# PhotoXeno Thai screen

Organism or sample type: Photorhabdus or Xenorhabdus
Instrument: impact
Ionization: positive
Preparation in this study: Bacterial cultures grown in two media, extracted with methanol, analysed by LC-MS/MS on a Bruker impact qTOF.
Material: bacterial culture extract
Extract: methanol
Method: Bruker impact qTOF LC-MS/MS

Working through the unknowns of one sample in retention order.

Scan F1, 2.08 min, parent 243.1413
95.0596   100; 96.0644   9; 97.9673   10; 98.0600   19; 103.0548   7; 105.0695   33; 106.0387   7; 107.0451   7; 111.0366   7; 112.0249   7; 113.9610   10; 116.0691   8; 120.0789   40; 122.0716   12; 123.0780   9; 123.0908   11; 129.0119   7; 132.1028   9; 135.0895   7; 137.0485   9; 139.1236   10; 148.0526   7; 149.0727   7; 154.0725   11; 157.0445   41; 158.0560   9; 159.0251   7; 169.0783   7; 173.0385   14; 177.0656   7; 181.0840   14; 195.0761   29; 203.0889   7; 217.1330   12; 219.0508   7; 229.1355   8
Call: Fragments with one fitting formula: 132.1028 C6H14NO2+, 116.0691 C5H10NO2+.

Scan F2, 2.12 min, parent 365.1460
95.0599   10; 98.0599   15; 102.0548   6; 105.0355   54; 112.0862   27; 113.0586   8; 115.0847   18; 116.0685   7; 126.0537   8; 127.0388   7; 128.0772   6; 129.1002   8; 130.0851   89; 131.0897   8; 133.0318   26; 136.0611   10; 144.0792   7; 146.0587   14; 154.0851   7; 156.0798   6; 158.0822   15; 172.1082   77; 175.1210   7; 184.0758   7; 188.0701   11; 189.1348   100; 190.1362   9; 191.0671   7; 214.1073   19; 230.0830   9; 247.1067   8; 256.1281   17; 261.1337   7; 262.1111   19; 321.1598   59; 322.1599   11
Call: Fragments with one fitting formula: 116.0685 C5H10NO2+, 115.0847 C5H11N2O+, 102.0548 C4H8NO2+.

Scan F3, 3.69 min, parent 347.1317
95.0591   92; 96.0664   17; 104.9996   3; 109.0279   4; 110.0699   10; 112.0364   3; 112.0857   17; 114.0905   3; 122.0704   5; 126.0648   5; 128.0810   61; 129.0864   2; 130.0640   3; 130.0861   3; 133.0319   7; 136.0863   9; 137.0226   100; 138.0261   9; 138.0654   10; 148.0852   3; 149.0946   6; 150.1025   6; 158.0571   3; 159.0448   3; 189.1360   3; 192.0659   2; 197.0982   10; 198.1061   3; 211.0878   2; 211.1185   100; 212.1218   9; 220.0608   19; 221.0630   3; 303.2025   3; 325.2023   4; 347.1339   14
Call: Ion C16H19N4O5+, likely [M+H]+ of C16H18N4O5; structure open. Class: Carboxylic acids and derivatives.
Candidates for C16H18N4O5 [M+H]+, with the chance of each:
- CC1OC(c2cccc(O)c2O)=NC1C(=O)N(O)CCc1c[nH]cn1 30%
- OPV, CC1ON(CCc2cnc[nH]2)C(=O)C1NC(=O)c1cccc(O)c1O 23%
- not listed 47%

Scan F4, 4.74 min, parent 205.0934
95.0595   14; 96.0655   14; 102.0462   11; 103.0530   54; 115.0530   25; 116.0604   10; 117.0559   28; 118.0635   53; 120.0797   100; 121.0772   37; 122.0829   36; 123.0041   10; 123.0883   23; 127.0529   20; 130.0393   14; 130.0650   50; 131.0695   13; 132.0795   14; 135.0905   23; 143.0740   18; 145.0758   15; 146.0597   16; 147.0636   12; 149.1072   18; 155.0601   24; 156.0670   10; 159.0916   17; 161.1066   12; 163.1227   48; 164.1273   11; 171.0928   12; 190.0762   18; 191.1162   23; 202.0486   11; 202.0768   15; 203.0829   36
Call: Best ion formula, uncertain: C11H13N2O2+. This scan alone may not settle the call.

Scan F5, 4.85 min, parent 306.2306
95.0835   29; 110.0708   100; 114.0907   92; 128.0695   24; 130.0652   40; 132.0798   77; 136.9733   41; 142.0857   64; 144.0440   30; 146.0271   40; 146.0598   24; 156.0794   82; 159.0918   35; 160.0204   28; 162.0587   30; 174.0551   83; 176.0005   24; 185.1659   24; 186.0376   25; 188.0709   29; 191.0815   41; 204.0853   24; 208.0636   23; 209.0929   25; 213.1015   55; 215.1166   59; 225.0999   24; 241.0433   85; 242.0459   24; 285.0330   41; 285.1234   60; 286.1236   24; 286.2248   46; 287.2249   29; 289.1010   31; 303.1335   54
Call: Mass differences fit HF to 286.2248.

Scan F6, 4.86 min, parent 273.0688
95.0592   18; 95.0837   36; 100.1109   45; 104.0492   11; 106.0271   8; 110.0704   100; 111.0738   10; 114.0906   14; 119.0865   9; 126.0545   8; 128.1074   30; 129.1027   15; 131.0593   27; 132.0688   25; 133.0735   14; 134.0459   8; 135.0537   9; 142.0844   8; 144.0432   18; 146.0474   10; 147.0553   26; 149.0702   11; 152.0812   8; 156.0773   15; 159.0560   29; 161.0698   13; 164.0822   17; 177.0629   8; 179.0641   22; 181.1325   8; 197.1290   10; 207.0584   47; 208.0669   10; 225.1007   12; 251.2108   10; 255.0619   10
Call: No annotation.

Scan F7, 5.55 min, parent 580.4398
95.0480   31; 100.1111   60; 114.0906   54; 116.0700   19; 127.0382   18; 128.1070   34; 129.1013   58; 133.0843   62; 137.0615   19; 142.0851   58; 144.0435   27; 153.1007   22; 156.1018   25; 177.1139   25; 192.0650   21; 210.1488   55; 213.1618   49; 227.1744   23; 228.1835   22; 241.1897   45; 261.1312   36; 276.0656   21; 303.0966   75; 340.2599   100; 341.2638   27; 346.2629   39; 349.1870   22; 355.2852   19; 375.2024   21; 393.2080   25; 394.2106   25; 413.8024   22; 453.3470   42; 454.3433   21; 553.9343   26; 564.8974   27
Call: Fragments with one fitting formula: 116.0700 C5H10NO2+, 100.1111 C6H14N+.

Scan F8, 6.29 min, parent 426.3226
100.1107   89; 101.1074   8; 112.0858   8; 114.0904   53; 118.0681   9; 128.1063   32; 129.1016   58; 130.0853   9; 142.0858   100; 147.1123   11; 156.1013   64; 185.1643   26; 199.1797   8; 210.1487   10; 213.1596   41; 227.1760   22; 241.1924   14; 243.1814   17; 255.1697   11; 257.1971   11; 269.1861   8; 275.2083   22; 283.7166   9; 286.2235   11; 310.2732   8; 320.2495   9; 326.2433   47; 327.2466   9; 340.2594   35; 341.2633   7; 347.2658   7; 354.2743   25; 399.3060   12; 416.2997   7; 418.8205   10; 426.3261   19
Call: Fragments with one fitting formula: 101.1074 C5H13N2+, 100.1107 C6H14N+.

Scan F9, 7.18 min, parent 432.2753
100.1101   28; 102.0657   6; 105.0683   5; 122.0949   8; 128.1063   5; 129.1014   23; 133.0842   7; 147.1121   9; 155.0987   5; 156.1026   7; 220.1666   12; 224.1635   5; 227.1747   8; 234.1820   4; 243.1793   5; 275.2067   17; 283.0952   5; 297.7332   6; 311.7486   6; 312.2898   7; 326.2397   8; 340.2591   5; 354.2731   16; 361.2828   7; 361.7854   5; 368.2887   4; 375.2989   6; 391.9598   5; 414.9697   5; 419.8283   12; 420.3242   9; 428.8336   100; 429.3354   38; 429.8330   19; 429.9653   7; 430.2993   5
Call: Fragments with one fitting formula: 156.1026 C8H14NO2+, 100.1101 C6H14N+.

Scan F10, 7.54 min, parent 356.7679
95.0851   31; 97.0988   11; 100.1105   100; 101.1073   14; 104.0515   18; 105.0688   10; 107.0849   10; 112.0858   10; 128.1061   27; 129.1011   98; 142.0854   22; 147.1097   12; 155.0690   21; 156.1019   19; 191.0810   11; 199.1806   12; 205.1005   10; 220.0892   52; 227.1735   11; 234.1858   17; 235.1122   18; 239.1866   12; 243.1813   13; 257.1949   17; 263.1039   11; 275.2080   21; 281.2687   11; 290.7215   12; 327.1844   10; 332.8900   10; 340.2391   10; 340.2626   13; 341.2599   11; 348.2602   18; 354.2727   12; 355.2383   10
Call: Fragments with one fitting formula: 101.1073 C5H13N2+, 100.1105 C6H14N+, 97.0988 C7H13+.

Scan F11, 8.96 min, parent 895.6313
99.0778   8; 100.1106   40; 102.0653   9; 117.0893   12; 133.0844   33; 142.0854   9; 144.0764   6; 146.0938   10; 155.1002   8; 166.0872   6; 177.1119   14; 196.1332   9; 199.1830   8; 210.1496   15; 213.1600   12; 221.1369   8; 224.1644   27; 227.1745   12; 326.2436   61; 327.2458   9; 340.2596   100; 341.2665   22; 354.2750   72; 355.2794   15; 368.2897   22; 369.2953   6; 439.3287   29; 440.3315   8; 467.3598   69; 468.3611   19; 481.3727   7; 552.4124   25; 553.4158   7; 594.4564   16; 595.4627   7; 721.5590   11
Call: Fragments with one fitting formula: 100.1106 C6H14N+.

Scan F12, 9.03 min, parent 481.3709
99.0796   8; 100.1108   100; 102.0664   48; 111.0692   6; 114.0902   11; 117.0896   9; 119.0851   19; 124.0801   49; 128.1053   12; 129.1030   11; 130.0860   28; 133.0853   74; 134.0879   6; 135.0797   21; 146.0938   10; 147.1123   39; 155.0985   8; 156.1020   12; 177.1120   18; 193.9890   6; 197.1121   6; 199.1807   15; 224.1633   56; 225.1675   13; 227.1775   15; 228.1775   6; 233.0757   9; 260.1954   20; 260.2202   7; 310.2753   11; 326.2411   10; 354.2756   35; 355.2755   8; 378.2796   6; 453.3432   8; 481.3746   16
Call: Tentative formulas, best first: C26H49N4O4+, score 0.10. Fragments with one fitting formula: 129.1030 C6H13N2O+, 100.1108 C6H14N+.

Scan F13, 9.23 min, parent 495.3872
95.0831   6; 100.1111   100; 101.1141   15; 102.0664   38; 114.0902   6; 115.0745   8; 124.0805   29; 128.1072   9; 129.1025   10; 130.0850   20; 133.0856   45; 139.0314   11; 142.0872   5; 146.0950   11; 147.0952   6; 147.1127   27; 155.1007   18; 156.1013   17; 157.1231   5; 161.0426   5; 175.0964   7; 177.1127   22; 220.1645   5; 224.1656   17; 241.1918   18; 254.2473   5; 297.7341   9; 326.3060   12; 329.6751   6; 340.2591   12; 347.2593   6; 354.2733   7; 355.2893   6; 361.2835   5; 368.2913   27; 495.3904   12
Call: Fragments with one fitting formula: 157.1231 C9H17O2+, 142.0872 C7H12NO2+, 100.1111 C6H14N+.

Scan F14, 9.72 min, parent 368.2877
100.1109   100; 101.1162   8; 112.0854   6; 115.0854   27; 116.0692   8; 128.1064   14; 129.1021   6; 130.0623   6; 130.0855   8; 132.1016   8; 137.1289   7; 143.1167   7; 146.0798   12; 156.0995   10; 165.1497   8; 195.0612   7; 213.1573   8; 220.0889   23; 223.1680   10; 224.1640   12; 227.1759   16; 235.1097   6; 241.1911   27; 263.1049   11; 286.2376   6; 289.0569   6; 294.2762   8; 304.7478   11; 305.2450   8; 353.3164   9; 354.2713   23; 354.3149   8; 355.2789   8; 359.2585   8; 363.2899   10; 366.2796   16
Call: Tentative formulas, best first: C20H38N3O3+, score 0.20. Fragments with one fitting formula: 146.0798 C6H12NO3+, 116.0692 C5H10NO2+, 115.0854 C5H11N2O+, 100.1109 C6H14N+.

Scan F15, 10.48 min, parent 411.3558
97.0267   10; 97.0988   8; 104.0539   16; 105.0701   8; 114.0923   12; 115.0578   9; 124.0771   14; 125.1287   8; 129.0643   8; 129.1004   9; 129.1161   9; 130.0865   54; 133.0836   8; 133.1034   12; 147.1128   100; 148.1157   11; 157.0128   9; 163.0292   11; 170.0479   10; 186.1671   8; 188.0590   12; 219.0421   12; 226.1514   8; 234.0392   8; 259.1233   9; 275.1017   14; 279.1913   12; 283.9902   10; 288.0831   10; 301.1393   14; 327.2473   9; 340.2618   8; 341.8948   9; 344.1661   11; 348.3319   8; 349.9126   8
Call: Tentatively the lipid FA 18:1 amide of lysine (C24H46N2O3, [M+H]+).

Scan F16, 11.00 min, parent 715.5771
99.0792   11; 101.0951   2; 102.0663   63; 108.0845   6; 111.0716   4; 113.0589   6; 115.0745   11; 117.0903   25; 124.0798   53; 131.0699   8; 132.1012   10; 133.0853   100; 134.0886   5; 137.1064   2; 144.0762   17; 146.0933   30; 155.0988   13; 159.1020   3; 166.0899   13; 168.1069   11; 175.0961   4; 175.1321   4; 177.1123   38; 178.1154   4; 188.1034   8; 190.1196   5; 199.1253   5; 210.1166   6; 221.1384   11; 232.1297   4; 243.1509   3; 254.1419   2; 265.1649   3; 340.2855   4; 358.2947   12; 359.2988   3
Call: Best ion formula, uncertain: C40H79N2O8+. This ion alone may not settle the call.
